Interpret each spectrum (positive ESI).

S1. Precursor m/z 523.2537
strong (>30%): 329.2109 [C21H29O3+ (C6H10O7 lost)]
medium (5-30%): 474.9514 467.7944 347.2213 [C21H31O4+ (C6H8O6 lost)] 343.6871 341.3853 311.1996 [C21H27O2+] 263.1341 207.9108 200.9681 191.7755 189.2262 189.1653 189.1101 189.0367 143.0403
weak (<5%): 353.2205 348.9467 347.0715 341.3291 312.8056 312.7058 307.6979 269.1870 200.0463 189.2005 189.0770 189.0209
Assignment: Likely formula C27H38O10 ([M+H]+, ion C27H39O10+). (p = 0.71). RT = 378 s

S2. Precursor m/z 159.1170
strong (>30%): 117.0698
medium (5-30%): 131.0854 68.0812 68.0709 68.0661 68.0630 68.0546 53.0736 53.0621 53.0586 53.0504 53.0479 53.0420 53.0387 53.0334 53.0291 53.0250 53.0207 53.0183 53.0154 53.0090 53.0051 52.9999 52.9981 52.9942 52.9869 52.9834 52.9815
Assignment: Best ion formula, uncertain: C12H15+. A better scan would help confirm this. Much of the strong signal is not assigned to this ion. RT = 382 s

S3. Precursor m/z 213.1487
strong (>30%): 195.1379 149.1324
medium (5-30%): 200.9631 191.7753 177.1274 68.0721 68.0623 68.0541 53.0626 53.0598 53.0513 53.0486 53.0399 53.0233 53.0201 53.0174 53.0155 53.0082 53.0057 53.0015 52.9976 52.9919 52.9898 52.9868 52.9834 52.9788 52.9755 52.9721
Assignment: The ion is C12H21O3+. Much of the strong signal is not assigned to this ion. RT = 386 s

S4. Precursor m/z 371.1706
strong (>30%): 195.1379 [C12H19O2+ (C6H8O6 lost)] 149.1325 [C11H17+]
medium (5-30%): 355.0695 353.1596 [C18H25O7+ (H2O lost)] 341.3996 213.1484 [C12H21O3+ (C6H6O5 lost)] 191.1065 [C12H15O2+ (C6H12O6 lost)] 177.1274 [C12H17O+ (C6H10O7 lost)] 167.1429 [C11H19O+]
weak (<5%): 343.7100 335.1484 325.1644 293.1377 263.1536 207.9250 200.9646 200.0482 192.1106 191.7695 189.1504 189.1278 189.0644 173.0957 159.1167 [C12H15+] 143.0344 135.1167 121.1011 107.0850
Assignment: Likely formula C18H26O8 ([M+H]+, ion C18H27O8+). (p = 0.73). RT = 387 s

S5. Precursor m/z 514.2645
strong (>30%): 321.2064 [C19H29O4+ (C6H11NO6 lost)] 303.1958 [C19H27O3+]
medium (5-30%): 479.2293 474.9459 467.8149 461.2155 [C25H33O8+ (2 H2O + NH3 lost)] 343.6994 341.3950 338.2320 [C19H32NO4+ (C6H8O6 lost)] 307.6967 285.1843 [C19H25O2+] 263.1476 [C12H23O6+] 257.1902 [C18H25O+] 200.9632 200.0489 191.7768 189.2224 189.1834 189.1306 189.0980 189.0546 [C11H9O3+] 143.0402
weak (<5%): 497.2319 357.1607 207.9177 189.1096 170.9833 156.9891
Assignment: Likely formula C25H36O10 ([M+NH4]+, ion C25H40NO10+). (p = 0.75). RT = 388 s

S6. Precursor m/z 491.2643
strong (>30%): 315.2315 [C21H31O2+ (C6H8O6 lost)] 297.2212 [C21H29O+ (C6H10O7 lost)]
medium (5-30%): 474.9498 473.2541 467.8124 343.7025 341.3491 312.8231 312.6888 307.6787 279.2109 [C21H27+] 263.1458 200.9662 191.7686 189.2220 189.1596 189.1395 189.0655 143.0341 [C6H7O4+]
weak (<5%): 341.2318 [C19H33O5+ (C8H6O3 lost)] 317.0276 215.1422 [C15H19O+] 207.9168 189.1909 189.1761 189.1194 189.0995 156.9799
Assignment: Likely formula C27H38O8 ([M+H]+, ion C27H39O8+). (p = 0.74). RT = 393 s

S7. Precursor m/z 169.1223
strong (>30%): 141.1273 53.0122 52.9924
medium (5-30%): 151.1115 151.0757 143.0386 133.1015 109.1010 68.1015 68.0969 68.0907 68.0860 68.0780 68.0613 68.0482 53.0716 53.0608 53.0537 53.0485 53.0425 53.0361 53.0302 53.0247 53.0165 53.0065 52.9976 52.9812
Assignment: Likely formula C10H16O2 ([M+H]+, ion C10H17O2+). Much of the strong signal is not assigned to this ion. RT = 402 s

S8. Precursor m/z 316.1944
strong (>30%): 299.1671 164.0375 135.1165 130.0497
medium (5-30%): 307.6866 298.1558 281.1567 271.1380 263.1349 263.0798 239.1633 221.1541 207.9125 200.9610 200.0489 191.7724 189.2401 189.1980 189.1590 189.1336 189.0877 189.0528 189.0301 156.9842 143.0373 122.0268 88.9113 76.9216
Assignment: Mass differences fit NH3 to 299.1671, H2O + NH3 to 281.1567. Ranked ion formulas (unconfirmed): C16H30NO3S+ 0.29. RT = 407 s

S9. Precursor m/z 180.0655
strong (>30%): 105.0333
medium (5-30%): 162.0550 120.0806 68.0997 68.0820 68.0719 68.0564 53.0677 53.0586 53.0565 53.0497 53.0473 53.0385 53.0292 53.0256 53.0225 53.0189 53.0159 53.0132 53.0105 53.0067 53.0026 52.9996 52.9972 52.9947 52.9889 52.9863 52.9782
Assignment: Tentatively Hippuric acid, O=C(O)CNC(=O)c1ccccc1 or a related isomer (C9H9NO3, [M+H]+). RT = 409 s

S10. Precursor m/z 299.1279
strong (>30%): 281.1174 [C18H17O3+ (H2O lost)]
medium (5-30%): 283.6847 263.1409 263.1063 [C18H15O2+ (2 H2O lost)] 240.1309 207.9143 200.9621 189.2145 189.1695 189.1136 189.0910 [C12H13O2+ (C6H6O2 lost)] 189.0638 189.0414 149.0593 [C9H9O2+ (C9H10O2 lost)] 143.0305 133.0647 [C9H9O+ (C9H10O3 lost)]
weak (<5%): 200.0498 199.9994 189.1506 156.9764 76.9182 70.9214
Assignment: The ion is C18H19O4+. A better scan would help confirm this. (p = 0.98). RT = 410 s

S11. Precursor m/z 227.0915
strong (>30%): 167.0702 [C9H11O3+ (C2H4O2 lost)]
medium (5-30%): 227.0914 [C11H15O5+ (precursor)] 209.1174 68.0781 68.0661 53.0735 53.0361 53.0247 53.0216 53.0126 53.0092 53.0061 53.0020 [C3HO+ (C8H14O4 lost)] 52.9975 52.9953 52.9932 52.9907 52.9857 52.9826
weak (<5%): 189.1297 68.0820 68.0504 53.0621 53.0598 53.0557 53.0486 52.9748 52.9719
Assignment: Best ion formula, uncertain: C11H15O5+. (p = 0.62). RT = 411 s

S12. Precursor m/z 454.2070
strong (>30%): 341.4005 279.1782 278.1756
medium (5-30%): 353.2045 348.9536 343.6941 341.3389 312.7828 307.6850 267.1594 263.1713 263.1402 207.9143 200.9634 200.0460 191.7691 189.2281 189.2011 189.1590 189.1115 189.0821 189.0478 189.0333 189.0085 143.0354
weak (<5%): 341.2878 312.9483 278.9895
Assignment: Best ion formula, uncertain: C22H32NO9+. RT = 412 s

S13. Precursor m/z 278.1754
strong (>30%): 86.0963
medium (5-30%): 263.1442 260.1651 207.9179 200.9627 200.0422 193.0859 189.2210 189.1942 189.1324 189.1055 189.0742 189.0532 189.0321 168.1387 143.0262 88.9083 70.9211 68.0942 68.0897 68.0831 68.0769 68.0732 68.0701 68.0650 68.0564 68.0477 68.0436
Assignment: Best ion formula, uncertain: C16H24NO3+. Much of the strong signal is not assigned to this ion. RT = 421 s

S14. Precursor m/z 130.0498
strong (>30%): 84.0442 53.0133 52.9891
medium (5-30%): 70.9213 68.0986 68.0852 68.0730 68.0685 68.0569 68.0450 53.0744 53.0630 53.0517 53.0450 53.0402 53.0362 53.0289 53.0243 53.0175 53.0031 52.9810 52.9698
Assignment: The ion is C5H8NO3+. Much of the strong signal is not assigned to this ion. RT = 421 s

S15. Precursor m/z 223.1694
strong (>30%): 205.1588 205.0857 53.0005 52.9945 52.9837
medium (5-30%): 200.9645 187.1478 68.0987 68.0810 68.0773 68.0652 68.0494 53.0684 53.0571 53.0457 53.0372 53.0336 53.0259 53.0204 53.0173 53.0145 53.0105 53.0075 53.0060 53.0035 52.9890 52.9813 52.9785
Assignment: Best ion formula, uncertain: C14H23O2+. Much of the strong signal is not assigned to this ion. RT = 433 s

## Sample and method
Acquired on: LTQ Orbitrap
Study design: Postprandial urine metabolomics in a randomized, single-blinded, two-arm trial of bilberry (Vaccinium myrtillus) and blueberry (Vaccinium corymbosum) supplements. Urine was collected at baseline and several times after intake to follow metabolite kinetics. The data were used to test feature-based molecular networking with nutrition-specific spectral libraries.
Run type: pooled QC
Method: positive ionization, DDA, LTQ Orbitrap
Study: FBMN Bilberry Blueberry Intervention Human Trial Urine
